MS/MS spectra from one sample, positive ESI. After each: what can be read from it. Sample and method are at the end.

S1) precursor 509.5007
strong (>30%): 254.2476 [C16H32NO+] 271.2744 [C16H35N2O+] 282.2787 [C18H36NO+] 299.3055 [C18H39N2O+]
medium (5-30%): 253.2639 [C16H33N2+] 281.2952 [C18H37N2+] 509.5043 [C32H65N2O2+ (precursor)]
-> Likely N-[2-(tetradecanoylamino)ethyl]hexadecanamide, CCCCCCCCCCCCCCCC(=O)NCCNC(=O)CCCCCCCCCCCCC or a close isomer (C32H64N2O2, [M+H]+). Confidence 0.79. RT = 54.3 min.
Candidates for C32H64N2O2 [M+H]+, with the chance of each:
N-[2-(tetradecanoylamino)ethyl]hexadecanamide, CCCCCCCCCCCCCCCC(=O)NCCNC(=O)CCCCCCCCCCCCC, p=79%
not listed, p=21%

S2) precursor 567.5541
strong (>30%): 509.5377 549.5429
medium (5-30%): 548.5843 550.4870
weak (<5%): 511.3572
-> Reads as inorganic or metal-containing ion. A better scan would help confirm this. Confidence 0.78. RT = 54.3 min

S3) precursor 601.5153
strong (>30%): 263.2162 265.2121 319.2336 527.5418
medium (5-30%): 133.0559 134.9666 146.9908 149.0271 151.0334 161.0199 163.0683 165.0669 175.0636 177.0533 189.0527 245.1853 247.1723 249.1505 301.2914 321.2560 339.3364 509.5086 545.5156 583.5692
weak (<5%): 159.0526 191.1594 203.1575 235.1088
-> Ion formula probably C39H69O4+. A better scan would help confirm this. Much of the strong signal is not assigned to this ion. RT = 54.4 min

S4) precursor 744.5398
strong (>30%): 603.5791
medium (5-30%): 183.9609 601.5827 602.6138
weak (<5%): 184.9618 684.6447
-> Ion formula probably C41H77NO8P+. The selected precursor is its M+2 isotope peak. RT = 54.4 min

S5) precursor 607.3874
strong (>30%): 95.0852 [C7H11+] 97.1008 [C7H13+] 109.1009 [C8H13+] 111.1165 [C8H15+] 121.1010 [C9H13+] 123.1166 [C9H15+] 135.1167 [C10H15+] 495.2662 [C30H40O4P+]
medium (5-30%): 93.0695 [C7H9+] 96.0885 98.1041 107.0851 [C8H11+] 110.1043 112.1198 122.1043 124.1199 136.1200 137.1326 [C10H17+] 149.1321 [C11H17+] 151.1482 [C11H19+] 165.1632 [C12H21+] 247.2415 [C18H31+] 248.2454 265.2523 [C18H33O+] 266.2555 267.2679 [C18H35O+] 268.2717 439.2034 [C26H32O4P+]
-> C38H56O4P+; most likely C38H55O4P as [M+H]+. No structure assigned. A better scan would help confirm this. Confidence 0.78. RT = 54.4 min.
Candidates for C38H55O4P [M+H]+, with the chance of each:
CC(C)(C)c1ccc(OP(=O)(Oc2ccc(C(C)(C)C)cc2C(C)(C)C)Oc2ccc(C(C)(C)C)cc2C(C)(C)C)cc1 (in silico), p=11%
(2-tert-butylphenyl) bis(2,4-ditert-butylphenyl) phosphate, CC(C)(C)c1ccc(OP(=O)(Oc2ccccc2C(C)(C)C)Oc2ccc(C(C)(C)C)cc2C(C)(C)C)c(C(C)(C)C)c1, p=3%
not listed, p=86%

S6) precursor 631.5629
strong (>30%): 95.0851 [C7H11+] 109.1008 [C8H13+] 341.3042 [C21H41O3+] 631.5650 [C41H75O4+ (precursor)]
medium (5-30%): 93.0694 [C7H9+] 97.0644 [C6H9O+] 97.1007 [C7H13+] 107.0852 [C8H11+] 111.1166 [C8H15+] 119.0853 [C9H11+] 121.1009 [C9H13+] 123.1166 [C9H15+] 133.1009 [C10H13+] 135.1166 [C10H15+] 137.1323 [C10H17+] 147.1167 [C11H15+] 161.1322 [C12H17+] 175.1479 [C13H19+] 267.2678 [C18H35O+] 273.2575 [C20H33+] 395.3149 [C24H43O4+]
weak (<5%): 91.0538 105.0693 149.1325 151.1478 [C11H19+] 191.1791 [C14H23+] 207.2105 291.2680
-> C41H75O4+; most likely C41H76O5 as [M+H-H2O]+. No structure assigned. Class: Glycerolipids. Confidence 0.91. RT = 54.5 min

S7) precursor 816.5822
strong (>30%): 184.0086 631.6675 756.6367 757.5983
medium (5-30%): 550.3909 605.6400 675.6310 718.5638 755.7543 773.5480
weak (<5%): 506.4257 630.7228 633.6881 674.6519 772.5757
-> Ion formula probably C46H84NNaO7P+. This ion alone may not settle the call. RT = 54.5 min

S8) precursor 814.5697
strong (>30%): 146.9817 [C2H5NaO4P+] 631.5049 755.4971 [C43H73NaO7P+ (loss of C3H9N)]
medium (5-30%): 120.9660 164.0083 [C2H8NNaO4P+] 184.0732 207.9981 [C3H8NNaO6P+] 609.5231 610.5263 629.5484 630.5496 632.5088 651.5338 673.5151 674.5187 756.5012
weak (<5%): 93.0695 95.0852 [C7H11+] 109.1010 185.0768 186.0777 209.0021 341.3047 401.2423 607.5577 652.5389 716.4714 717.4815
-> Probably PC O-38:6, C46H82NO7P, as [M+Na]+. Confidence 0.79. RT = 54.5 min

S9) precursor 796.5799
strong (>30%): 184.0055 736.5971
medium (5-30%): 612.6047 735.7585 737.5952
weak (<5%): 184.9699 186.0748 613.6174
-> Ion formula probably C45H83NO8P+. A better scan would help confirm this. RT = 54.6 min

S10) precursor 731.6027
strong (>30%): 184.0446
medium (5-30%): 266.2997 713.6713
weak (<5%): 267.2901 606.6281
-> Ion formula probably C41H84N2O6P+. A better scan would help confirm this. RT = 54.7 min

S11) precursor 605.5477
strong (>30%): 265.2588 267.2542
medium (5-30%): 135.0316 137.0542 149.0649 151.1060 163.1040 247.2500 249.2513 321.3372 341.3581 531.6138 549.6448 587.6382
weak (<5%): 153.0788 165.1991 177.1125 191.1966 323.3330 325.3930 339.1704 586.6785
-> Ion formula probably C39H73O4+. RT = 54.7 min

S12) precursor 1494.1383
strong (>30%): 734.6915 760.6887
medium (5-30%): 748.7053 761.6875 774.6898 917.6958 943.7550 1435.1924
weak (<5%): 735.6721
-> Ion formula probably C80H164N2NaO16P2+. This ion alone may not settle the call. Much of the strong signal is not assigned to this ion. RT = 55.1 min

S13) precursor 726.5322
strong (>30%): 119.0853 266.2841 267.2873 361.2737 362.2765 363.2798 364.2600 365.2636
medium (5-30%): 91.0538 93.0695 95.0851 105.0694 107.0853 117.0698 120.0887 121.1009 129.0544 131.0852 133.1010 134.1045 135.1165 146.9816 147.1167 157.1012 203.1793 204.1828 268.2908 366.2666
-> By mass alone: 157.1012 C12H13+, 147.1167 C11H15+, 135.1165 C10H15+, 133.1010 C10H13+, 131.0852 C10H11+, 129.0544 C6H9O3+, 121.1009 C9H13+, 119.0853 C9H11+, 117.0698 C9H9+, 107.0853 C8H11+, 105.0694 C8H9+, 95.0851 C7H11+, 93.0695 C7H9+, 91.0538 C7H7+. Often a marker: 91.0538 (benzyl or tropylium); isomers are possible. RT = 55.3 min

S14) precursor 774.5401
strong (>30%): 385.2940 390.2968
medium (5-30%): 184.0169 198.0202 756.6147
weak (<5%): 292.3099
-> Ion formula probably C45H77NO7P+. A better scan would help confirm this. RT = 55.4 min

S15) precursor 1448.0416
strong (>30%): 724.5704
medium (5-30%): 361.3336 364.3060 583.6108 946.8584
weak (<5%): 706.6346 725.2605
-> Ion formula probably C82H149N2O14P2+. This ion alone may not settle the call. Much of the strong signal is not assigned to this ion. RT = 55.4 min

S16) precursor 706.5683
strong (>30%): 184.0732 [C5H15NO4P+] 266.2841 [C18H36N+]
weak (<5%): 267.2877
-> Probably PC O-31:0, C39H80NO7P, as [M+H]+. Confidence 0.72. RT = 55.4 min

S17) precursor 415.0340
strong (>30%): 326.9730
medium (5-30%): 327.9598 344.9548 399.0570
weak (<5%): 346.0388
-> Reads as inorganic or metal-containing ion. Confidence 0.65. RT = 55.6 min

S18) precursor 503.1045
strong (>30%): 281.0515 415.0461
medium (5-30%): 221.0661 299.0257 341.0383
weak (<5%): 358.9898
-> Reads as siloxane background ion. A better scan would help confirm this. Confidence 0.93. RT = 55.6 min

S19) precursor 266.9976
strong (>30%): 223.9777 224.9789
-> Reads as inorganic or metal-containing ion. A better scan would help confirm this. Confidence 0.78. RT = 55.7 min

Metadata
Organism or sample type: Homo sapiens
Instrument: LTQ Orbitrap Velos
Preparation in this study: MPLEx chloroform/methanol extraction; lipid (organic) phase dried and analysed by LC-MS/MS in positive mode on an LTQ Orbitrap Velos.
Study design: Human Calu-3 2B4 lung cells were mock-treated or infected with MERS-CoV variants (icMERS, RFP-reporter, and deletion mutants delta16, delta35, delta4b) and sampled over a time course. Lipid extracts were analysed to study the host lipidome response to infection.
Time: 12 hours
Method: lipidomics, positive mode
Material: Calu-3 2B4 cells
Treatment: mock infection
Data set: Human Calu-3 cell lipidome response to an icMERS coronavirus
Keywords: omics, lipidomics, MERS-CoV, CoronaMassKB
